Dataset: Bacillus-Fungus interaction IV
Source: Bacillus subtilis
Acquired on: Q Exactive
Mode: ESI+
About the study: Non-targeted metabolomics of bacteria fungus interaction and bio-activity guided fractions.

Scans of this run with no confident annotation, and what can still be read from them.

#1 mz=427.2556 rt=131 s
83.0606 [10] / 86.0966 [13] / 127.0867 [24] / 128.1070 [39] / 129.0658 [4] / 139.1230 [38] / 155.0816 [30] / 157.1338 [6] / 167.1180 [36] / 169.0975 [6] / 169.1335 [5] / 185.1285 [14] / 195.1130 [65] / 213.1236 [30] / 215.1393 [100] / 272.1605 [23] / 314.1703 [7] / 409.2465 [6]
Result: Likely formula C20H34N4O6 ([M+H]+, ion C20H35N4O6+).
Fragment ions: 83.0606 C4H7N2+ | 86.0966 C5H12N+ | 127.0867 C6H11N2O+ | 128.1070 C7H14NO+ | 139.1230 C8H15N2+ | 155.0816 C7H11N2O2+ | 157.1338 C8H17N2O+ | 167.1180 C9H15N2O+ | 169.0975 C8H13N2O2+ | 169.1335 C9H17N2O+ | 185.1285 C9H17N2O2+ | 195.1130 C10H15N2O2+ | 213.1236 C10H17N2O3+ | 215.1393 C10H19N2O3+ | 272.1605 C12H22N3O4+ | 314.1703 C14H24N3O5+ | 409.2465 C20H33N4O5+

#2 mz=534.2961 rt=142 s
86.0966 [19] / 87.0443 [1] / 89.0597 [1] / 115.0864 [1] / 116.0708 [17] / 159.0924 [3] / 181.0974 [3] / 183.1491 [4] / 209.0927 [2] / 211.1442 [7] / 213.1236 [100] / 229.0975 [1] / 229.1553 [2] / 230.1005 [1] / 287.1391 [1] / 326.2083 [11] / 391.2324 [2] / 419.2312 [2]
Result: Small ions: 116.0708 C5H10NO2+, 86.0966 C5H12N+. No formula scored well. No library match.

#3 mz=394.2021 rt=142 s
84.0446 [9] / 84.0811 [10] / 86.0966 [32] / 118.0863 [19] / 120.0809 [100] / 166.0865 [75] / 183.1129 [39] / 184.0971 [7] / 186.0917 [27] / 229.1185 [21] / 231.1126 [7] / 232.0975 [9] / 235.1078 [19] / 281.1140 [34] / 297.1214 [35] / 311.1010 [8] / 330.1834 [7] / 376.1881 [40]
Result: Small ions: 120.0809 C8H10N+, 118.0863 C5H12NO2+, 86.0966 C5H12N+, 84.0811 C5H10N+, 84.0446 C4H6NO+. No formula scored well. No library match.

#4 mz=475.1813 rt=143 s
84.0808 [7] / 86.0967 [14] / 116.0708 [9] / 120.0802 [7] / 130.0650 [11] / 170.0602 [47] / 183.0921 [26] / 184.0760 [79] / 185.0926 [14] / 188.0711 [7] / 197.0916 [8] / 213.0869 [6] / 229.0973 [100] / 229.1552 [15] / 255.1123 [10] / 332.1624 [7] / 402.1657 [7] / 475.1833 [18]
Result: Small ions: 130.0650 C9H8N+, 116.0708 C5H10NO2+, 86.0967 C5H12N+, 84.0808 C5H10N+. No formula scored well. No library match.

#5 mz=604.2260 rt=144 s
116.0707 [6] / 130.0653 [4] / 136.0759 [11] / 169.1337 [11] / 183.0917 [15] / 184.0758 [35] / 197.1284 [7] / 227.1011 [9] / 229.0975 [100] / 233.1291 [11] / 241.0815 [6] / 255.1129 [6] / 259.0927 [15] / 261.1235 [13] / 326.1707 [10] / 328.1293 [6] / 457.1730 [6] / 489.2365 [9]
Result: Small ions: 169.1337 C9H17N2O+, 136.0759 C8H10NO+, 116.0707 C5H10NO2+. No formula scored well. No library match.

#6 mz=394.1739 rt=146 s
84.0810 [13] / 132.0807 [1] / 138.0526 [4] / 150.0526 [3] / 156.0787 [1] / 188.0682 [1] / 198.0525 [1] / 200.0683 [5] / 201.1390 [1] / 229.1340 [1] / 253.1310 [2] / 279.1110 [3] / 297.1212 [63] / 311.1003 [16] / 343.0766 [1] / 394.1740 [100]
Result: Likely formula C20H25N3O4 ([M+Na]+, ion C20H25N3NaO4+).
Fragment ions: 84.0810 C5H10N+ | 138.0526 C5H9NNaO2+ | 150.0526 C6H9NNaO2+ | 200.0683 C10H11NNaO2+ | 279.1110 C15H16N2NaO2+ | 297.1212 C15H18N2NaO3+ | 311.1003 C15H16N2NaO4+ | 394.1740 precursor

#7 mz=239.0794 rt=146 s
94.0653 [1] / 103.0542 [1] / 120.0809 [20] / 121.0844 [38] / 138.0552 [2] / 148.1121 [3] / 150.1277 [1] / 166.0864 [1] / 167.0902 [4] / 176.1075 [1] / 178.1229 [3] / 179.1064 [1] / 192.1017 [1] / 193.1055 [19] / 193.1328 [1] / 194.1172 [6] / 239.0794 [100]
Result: Composition C12H12N2NaO2+; not identified further. This ion alone may not settle the call.

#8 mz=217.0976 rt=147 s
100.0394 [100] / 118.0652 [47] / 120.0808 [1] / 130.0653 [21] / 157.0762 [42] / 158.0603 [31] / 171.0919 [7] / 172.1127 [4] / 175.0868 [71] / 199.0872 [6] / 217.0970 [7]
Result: [M+H]+ of C12H12N2O2, probably N-Acetyl-beta-oxotryptamine, CC(=O)NCC(=O)c1c[nH]c2ccccc12.
Chance of each structure for C12H12N2O2 [M+H]+: N-Acetyl-beta-oxotryptamine, CC(=O)NCC(=O)c1c[nH]c2ccccc12 (71%) | N-[(1S)-1-(1H-indol-3-yl)-2-oxoethyl]acetamide, CC(=O)NC(C=O)c1c[nH]c2ccccc12 (4%) | something else (25%)
Fragment ions: 100.0394 C4H6NO2+ from *C(=O)CNC(C)=O | 118.0652 C8H8N+ from *c1c[nH]c2ccccc12 | 130.0653 C9H8N+ indolylmethyl (quinolinium) | 157.0762 C10H9N2+ | 158.0603 C10H8NO+ from *CC(=O)c1c[nH]c2ccccc12 | 171.0919 C11H11N2+ | 175.0868 C10H11N2O+ | 199.0872 C12H11N2O+ | 217.0970 precursor

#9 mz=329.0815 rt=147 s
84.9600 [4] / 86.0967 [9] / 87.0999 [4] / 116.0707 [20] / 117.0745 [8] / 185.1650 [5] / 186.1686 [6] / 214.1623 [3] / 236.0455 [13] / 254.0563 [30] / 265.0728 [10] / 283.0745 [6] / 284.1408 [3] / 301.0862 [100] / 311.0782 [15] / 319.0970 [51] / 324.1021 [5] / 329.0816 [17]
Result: Precursor loses CO to 301.0862. Small ions: 116.0707 C5H10NO2+, 86.0967 C5H12N+. No formula scored well. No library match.

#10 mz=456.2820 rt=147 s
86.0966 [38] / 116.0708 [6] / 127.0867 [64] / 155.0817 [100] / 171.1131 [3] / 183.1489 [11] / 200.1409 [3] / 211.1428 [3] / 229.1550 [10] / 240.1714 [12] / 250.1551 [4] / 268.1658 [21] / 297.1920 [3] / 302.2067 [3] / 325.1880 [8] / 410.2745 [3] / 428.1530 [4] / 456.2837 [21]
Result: [M+H]+ of C21H37N5O6; a weak lead is CCC(C)C(NC(=O)CNC(=O)C(CC(C)C)NC(=O)C1CCCN1C(=O)CN)C(=O)O or something close to it.
Chance of each structure for C21H37N5O6 [M+H]+: CCC(C)C(NC(=O)CNC(=O)C(CC(C)C)NC(=O)C1CCCN1C(=O)CN)C(=O)O (24%) | CC(C)CC(NC(=O)CNC(=O)C(CC(C)C)NC(=O)C1CCCN1C(=O)CN)C(=O)O (16%) | something else (60%)
Fragment ions: 86.0966 C5H12N+ | 116.0708 C5H10NO2+ | 127.0867 C6H11N2O+ | 155.0817 C7H11N2O2+ | 183.1489 C10H19N2O+ | 229.1550 C11H21N2O3+ | 240.1714 C12H22N3O2+ | 250.1551 C13H20N3O2+ | 268.1658 C13H22N3O3+ | 325.1880 C15H25N4O4+ | 456.2837 precursor

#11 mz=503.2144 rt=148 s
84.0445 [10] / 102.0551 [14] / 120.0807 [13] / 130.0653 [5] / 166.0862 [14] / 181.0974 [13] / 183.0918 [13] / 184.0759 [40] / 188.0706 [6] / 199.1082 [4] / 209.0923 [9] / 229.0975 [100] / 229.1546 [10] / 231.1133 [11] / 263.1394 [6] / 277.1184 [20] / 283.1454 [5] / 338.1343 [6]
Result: Small ions: 120.0807 C8H10N+, 102.0551 C4H8NO2+, 84.0445 C4H6NO+. Tentative formulas, best first: C24H31N4O8+ 0.27. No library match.

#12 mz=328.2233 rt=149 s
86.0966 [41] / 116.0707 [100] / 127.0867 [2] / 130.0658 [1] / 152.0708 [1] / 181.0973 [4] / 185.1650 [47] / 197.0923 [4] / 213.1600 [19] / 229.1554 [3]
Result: [M+H]+ of C16H29N3O4; a weak lead is Leu-Val-Pro, CC(C)CC(N)C(=O)NC(C(=O)N1CCCC1C(=O)O)C(C)C or something close to it.
Chance of each structure for C16H29N3O4 [M+H]+: Ile-Val-Pro, CCC(C)C(N)C(=O)NC(C(=O)N1CCCC1C(=O)O)C(C)C (10%) | Val-Ile-Pro, CCC(C)C(NC(=O)C(N)C(C)C)C(=O)N1CCCC1C(=O)O (8%) | Leu-Val-Pro, CC(C)CC(N)C(=O)NC(C(=O)N1CCCC1C(=O)O)C(C)C (6%) | Val-Leu-Pro, CC(C)CC(NC(=O)C(N)C(C)C)C(=O)N1CCCC1C(=O)O (4%) | something else (72%)
Fragment ions: 86.0966 C5H12N+ | 116.0707 C5H10NO2+ | 185.1650 C10H21N2O+ | 213.1600 C11H21N2O2+

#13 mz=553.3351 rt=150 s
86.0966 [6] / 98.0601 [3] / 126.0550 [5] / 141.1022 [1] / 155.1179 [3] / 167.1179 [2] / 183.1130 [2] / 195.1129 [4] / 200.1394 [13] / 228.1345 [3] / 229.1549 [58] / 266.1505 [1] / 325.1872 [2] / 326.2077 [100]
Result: [M+H]+ of C26H44N6O7; a weak lead is CCC(C)C(NC(=O)C(N)CC(N)=O)C(=O)N1CCCC1C(=O)N1CCCC1C(=O)NC(CC(C)C)C(=O)O or something close to it.
Chance of each structure for C26H44N6O7 [M+H]+: CCC(C)C(NC(=O)C(N)CC(N)=O)C(=O)N1CCCC1C(=O)N1CCCC1C(=O)NC(CC(C)C)C(=O)O (30%) | CCC(C)C(NC(=O)C1CCCN1C(=O)C1CCCN1C(=O)C(NC(=O)C(N)CC(N)=O)C(C)CC)C(=O)O (in silico) (10%) | something else (60%)
Fragment ions: 86.0966 C5H12N+ | 126.0550 C6H8NO2+ | 200.1394 C9H18N3O2+ | 229.1549 C11H21N2O3+ | 326.2077 C16H28N3O4+

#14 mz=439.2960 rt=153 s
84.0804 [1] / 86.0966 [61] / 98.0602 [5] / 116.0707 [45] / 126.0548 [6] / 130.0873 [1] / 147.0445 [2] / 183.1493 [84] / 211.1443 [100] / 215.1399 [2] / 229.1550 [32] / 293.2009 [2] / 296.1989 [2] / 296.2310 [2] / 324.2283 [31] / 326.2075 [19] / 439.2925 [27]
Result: Tentative formulas, best first: C27H39N2O3+ 0.87. If right, neutral C27H38N2O3, [M+H]+. If C27H39N2O3+: fragment formulas: 229.1550 C11H21N2O3+, 211.1443 C11H19N2O2+, 183.1493 C10H19N2O+, 126.0548 C6H8NO2+, 116.0707 C5H10NO2+, 98.0602 C5H8NO+, 86.0966 C5H12N+. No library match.

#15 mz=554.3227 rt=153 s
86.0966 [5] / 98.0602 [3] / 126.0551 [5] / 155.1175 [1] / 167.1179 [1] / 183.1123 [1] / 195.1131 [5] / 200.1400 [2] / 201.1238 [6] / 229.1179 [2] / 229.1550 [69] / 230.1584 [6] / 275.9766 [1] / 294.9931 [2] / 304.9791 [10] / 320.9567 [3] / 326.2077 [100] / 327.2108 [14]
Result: Small ions: 126.0551 C6H8NO2+. Tentative formulas, best first: C31H44N3O6+ 0.23. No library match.

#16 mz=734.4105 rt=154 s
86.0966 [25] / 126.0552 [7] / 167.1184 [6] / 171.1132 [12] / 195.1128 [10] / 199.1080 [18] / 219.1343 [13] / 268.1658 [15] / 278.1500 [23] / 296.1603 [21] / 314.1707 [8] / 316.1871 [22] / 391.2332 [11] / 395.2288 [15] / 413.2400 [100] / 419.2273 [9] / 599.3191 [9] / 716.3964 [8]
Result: Best ion formula, uncertain: C35H56N7O10+.
Fragment ions: 86.0966 C5H12N+ | 126.0552 C6H8NO2+ | 167.1184 C9H15N2O+ | 171.1132 C8H15N2O2+ | 195.1128 C10H15N2O2+ | 199.1080 C9H15N2O3+ | 219.1343 C9H19N2O4+ | 268.1658 C13H22N3O3+ | 278.1500 C14H20N3O3+ | 296.1603 C14H22N3O4+ | 314.1707 C14H24N3O5+ | 419.2273 C20H35O9+ | 599.3191 C30H43N6O7+ | 716.3964 C35H54N7O9+

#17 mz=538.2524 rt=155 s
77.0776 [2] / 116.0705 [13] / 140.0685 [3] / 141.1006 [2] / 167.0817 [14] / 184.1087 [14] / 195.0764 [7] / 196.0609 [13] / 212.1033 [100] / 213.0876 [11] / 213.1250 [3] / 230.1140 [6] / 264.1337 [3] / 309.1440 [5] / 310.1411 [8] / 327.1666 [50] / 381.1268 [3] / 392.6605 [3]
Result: Best ion formula, uncertain: C24H36N5O9+. A better scan would help confirm this.
Chance of each structure for C24H35N5O9 [M+H]+: CC(C)C(NC(=O)CNC(=O)C(Cc1ccccc1)NC(=O)C(CCC(=O)O)NC(=O)C(N)CO)C(=O)O (in silico) (10%) | something else (90%)
Fragment ions: 116.0705 C5H10NO2+ | 167.0817 C8H11N2O2+ | 184.1087 C8H14N3O2+ | 195.0764 C9H11N2O3+ | 196.0609 C9H10NO4+ | 212.1033 C9H14N3O3+ | 213.0876 C9H13N2O4+ | 230.1140 C9H16N3O4+ | 309.1440 C15H21N2O5+ | 327.1666 C14H23N4O5+

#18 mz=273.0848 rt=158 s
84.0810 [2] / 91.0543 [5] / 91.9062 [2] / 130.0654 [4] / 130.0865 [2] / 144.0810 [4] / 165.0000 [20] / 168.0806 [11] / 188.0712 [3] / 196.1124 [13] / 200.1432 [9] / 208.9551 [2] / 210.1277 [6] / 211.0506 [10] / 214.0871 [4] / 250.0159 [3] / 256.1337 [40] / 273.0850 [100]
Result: Composition C12H14N2NaO4+; not identified further. This ion alone may not settle the call.

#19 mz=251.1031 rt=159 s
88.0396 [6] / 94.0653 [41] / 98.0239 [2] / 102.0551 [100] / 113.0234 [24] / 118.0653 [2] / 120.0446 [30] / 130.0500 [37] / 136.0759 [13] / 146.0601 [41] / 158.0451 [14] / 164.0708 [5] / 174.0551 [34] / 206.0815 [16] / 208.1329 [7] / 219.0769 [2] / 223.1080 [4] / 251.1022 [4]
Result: [M+H]+ of C12H14N2O4; a weak lead is methyl 4-(2-aminophenyl)-2-formamido-4-oxobutanoate, COC(=O)C(CC(=O)c1ccccc1N)NC=O or something close to it.
Chance of each structure for C12H14N2O4 [M+H]+: methyl 4-(2-aminophenyl)-2-formamido-4-oxobutanoate, COC(=O)C(CC(=O)c1ccccc1N)NC=O (34%) | something else (66%)
Fragment ions: 88.0396 C3H6NO2+ | 94.0653 C6H8N+ | 102.0551 C4H8NO2+ | 113.0234 C5H5O3+ | 120.0446 C7H6NO+ | 130.0500 C5H8NO3+ | 136.0759 C8H10NO+ | 146.0601 C9H8NO+ | 158.0451 C6H8NO4+ | 164.0708 C9H10NO2+ | 174.0551 C10H8NO2+ | 206.0815 C11H12NO3+ | 223.1080 C11H15N2O3+ | 251.1022 precursor

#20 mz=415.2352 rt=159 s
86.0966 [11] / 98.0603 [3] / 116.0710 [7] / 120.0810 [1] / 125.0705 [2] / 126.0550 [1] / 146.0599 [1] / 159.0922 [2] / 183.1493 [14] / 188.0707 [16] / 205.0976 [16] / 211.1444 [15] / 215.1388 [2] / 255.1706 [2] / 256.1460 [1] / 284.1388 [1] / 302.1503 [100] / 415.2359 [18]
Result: [M+H]+ of C22H30N4O4; a weak lead is CCC(C)C(N)C(=O)N1CCCC1C(=O)NC(Cc1c[nH]c2ccccc12)C(=O)O or something close to it.
Chance of each structure for C22H30N4O4 [M+H]+: CC(C)CC(N)C(=O)N1CCCC1C(=O)NC(Cc1c[nH]c2ccccc12)C(=O)O (11%) | CCC(C)C(N)C(=O)N1CCCC1C(=O)NC(Cc1c[nH]c2ccccc12)C(=O)O (6%) | something else (83%)
Fragment ions: 86.0966 C5H12N+ | 116.0710 C5H10NO2+ | 183.1493 C10H19N2O+ | 188.0707 C11H10NO2+ | 205.0976 C11H13N2O2+ | 211.1444 C11H19N2O2+ | 302.1503 C16H20N3O3+ | 415.2359 precursor

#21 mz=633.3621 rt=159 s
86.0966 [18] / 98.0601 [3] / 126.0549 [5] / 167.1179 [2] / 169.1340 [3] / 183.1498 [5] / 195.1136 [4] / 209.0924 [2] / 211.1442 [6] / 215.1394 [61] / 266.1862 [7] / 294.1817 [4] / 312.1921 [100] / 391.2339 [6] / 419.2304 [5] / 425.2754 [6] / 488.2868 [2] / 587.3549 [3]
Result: Likely formula C31H48N6O8 ([M+H]+, ion C31H49N6O8+).
Fragment ions: 86.0966 C5H12N+ | 126.0549 C6H8NO2+ | 183.1498 C10H19N2O+ | 211.1442 C11H19N2O2+ | 215.1394 C10H19N2O3+ | 266.1862 C14H24N3O2+ | 312.1921 C15H26N3O4+ | 425.2754 C21H37N4O5+

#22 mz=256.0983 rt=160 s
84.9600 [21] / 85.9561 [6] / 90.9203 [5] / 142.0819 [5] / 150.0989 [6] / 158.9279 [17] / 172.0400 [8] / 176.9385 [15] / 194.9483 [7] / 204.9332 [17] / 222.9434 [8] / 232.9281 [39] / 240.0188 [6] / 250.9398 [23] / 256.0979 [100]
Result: Composition C10H19NNaO3S+; not identified further. This ion alone may not settle the call.

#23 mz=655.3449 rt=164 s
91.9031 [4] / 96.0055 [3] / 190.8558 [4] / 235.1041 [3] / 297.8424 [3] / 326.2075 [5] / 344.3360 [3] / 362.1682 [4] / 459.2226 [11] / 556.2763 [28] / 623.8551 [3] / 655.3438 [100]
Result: Likely formula C31H48N6O8 ([M+Na]+, ion C31H48N6NaO8+). This ion alone may not settle the call.
Fragment ions: 96.0055 C2H3NNaO2+ | 235.1041 C7H15N4O5+ | 326.2075 C16H28N3O4+ | 655.3438 precursor

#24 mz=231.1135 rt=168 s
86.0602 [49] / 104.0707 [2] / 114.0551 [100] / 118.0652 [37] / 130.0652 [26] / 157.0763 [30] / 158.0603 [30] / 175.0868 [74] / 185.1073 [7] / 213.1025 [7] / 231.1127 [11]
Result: [M+H]+ of C13H14N2O2, probably N-[2-(1H-indol-3-yl)-2-oxoethyl]propanamide, CCC(=O)NCC(=O)c1c[nH]c2ccccc12.
Chance of each structure for C13H14N2O2 [M+H]+: N-[2-(1H-indol-3-yl)-2-oxoethyl]propanamide, CCC(=O)NCC(=O)c1c[nH]c2ccccc12 (76%) | something else (24%)
Fragment ions: 86.0602 C4H8NO+ from *CNC(=O)CC | 114.0551 C5H8NO2+ from *C(=O)CNC(=O)CC | 118.0652 C8H8N+ from *c1c[nH]c2ccccc12 | 130.0652 C9H8N+ indolylmethyl (quinolinium) | 157.0763 C10H9N2+ | 158.0603 C10H8NO+ from *CC(=O)c1c[nH]c2ccccc12 | 175.0868 C10H11N2O+ from *NCC(=O)c1c[nH]c2ccccc12 | 185.1073 C12H13N2+ | 213.1025 C13H13N2O+ | 231.1127 precursor

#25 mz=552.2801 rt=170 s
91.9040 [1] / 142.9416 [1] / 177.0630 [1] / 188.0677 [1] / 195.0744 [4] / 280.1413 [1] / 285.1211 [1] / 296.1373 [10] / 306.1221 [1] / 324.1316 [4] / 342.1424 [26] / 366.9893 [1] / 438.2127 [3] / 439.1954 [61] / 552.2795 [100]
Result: [M+Na]+ of C27H39N5O6; a weak lead is CC(C)CC(NC(=O)C1CCCN1C(=O)C(Cc1ccccc1)NC(=O)C1CCCN1C(=O)CN)C(=O)O or something close to it.
Chance of each structure for C27H39N5O6 [M+Na]+: CCC(C)C(NC(=O)C1CCCN1C(=O)C(Cc1ccccc1)NC(=O)C1CCCN1C(=O)CN)C(=O)O (30%) | CC(C)CC(NC(=O)C1CCCN1C(=O)C(Cc1ccccc1)NC(=O)C1CCCN1C(=O)CN)C(=O)O (19%) | something else (51%)
Fragment ions: 195.0744 C7H12N2NaO3+ | 296.1373 C15H19N3NaO2+ | 439.1954 C21H28N4NaO5+ | 552.2795 precursor
